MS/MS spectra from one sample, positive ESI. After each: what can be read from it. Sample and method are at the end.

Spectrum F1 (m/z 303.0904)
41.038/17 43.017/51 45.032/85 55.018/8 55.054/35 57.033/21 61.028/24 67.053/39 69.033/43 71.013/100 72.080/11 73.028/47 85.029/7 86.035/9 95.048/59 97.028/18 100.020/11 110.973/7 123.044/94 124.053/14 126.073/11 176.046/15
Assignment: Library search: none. Candidate ion formulas, none certain: C16H16ClN2O2+, score 0.47. By mass alone: 123.044 C7H7O2+, 85.029 C4H5O2+, 73.028 C3H5O2+, 72.080 C4H10N+, 71.013 C3H3O2+, 67.053 C5H7+, 61.028 C2H5O2+, 57.033 C3H5O+, 55.054 C4H7+, 55.018 C3H3O+, 45.032 C2H5O+, 43.017 C2H3O+, 41.038 C3H5+. Retention 82 s.

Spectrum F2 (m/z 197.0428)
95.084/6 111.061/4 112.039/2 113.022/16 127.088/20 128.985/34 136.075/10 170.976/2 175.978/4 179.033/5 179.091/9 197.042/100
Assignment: Tentative composition C7H10NaO5+. Another ion of the same compound would help confirm this. Retention 87 s.

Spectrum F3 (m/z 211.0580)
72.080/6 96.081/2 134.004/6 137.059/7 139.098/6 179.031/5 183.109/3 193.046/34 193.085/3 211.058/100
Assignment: Tentative composition C8H12NaO5+. Retention 105 s.
Annotated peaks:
  137.059 C8H9O2+
  179.031 C7H8NaO4+
  193.046 C8H10NaO4+
  211.058 precursor

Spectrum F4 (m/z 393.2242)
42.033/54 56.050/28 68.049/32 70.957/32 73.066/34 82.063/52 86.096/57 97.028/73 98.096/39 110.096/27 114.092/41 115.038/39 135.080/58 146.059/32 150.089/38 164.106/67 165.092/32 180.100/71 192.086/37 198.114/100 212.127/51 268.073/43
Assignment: C17H33N2O8+; most likely C17H32N2O8 as [M+H]+. No structure assigned. This scan alone may not settle the call. Retention 110 s.
Annotated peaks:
  42.033 C2H4N+
  56.050 C3H6N+
  68.049 C4H6N+
  73.066 C4H9O+
  86.096 C5H12N+
  97.028 C5H5O2+
  98.096 C6H12N+
  110.096 C7H12N+
  114.092 C6H12NO+
  115.038 C5H7O3+
  135.080 C9H11O+
  146.059 C9H8NO+
  164.106 C10H14NO+
  180.100 C10H14NO2+
  192.086 C7H14NO5+
  198.114 C13H14N2+•
  212.127 C11H18NO3+

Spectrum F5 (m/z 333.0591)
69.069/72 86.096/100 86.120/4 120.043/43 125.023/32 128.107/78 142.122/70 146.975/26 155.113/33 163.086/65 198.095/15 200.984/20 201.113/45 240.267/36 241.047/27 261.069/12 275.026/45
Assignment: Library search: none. No formula scored well. By mass alone: 128.107 C7H14NO+, 86.096 C5H12N+, 69.069 C5H9+. Commonly read as 86.096 (leucine or isoleucine immonium), though other structures fit. Retention 135 s.

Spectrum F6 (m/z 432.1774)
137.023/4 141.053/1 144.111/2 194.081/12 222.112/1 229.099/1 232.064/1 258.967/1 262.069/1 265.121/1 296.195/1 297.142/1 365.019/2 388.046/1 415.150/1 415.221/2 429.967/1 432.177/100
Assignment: Tentative composition C21H26N3O7+. This scan alone may not settle the call. Retention 141 s.
Annotated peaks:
  137.023 C7H5O3+
  194.081 C10H12NO3+
  222.112 C12H16NO3+
  229.099 C18H13+
  262.069 C13H12NO5+
  265.121 C18H17O2+
  297.142 C14H21N2O5+
  415.150 C21H23N2O7+
  432.177 precursor

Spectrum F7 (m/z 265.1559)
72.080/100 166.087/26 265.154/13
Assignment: [M+H]+ of C14H20N2O3; probably Valylphenylalanine, CC(C)C(N)C(=O)NC(Cc1ccccc1)C(=O)O or a near isomer. Class: Carboxylic acids and derivatives. Retention 146 s.
Annotated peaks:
  72.080 C4H10N+
  166.087 C9H12NO2+
  265.154 precursor
Chance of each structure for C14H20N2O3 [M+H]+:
  Valylphenylalanine, CC(C)C(N)C(=O)NC(Cc1ccccc1)C(=O)O (0.74)
  other (0.26)

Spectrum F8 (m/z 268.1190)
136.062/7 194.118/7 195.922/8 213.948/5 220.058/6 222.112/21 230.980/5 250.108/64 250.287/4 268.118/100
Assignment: Tentative composition C13H18NO5+. This scan alone may not settle the call. Retention 156 s.

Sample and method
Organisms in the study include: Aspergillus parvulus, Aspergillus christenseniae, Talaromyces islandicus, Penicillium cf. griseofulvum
MS platform: 6545 Q-TOF LC/MS
Project: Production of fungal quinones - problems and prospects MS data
Tags: Penicillium, quinones, toluquinone, terreic acid, anthraquinones
Accession: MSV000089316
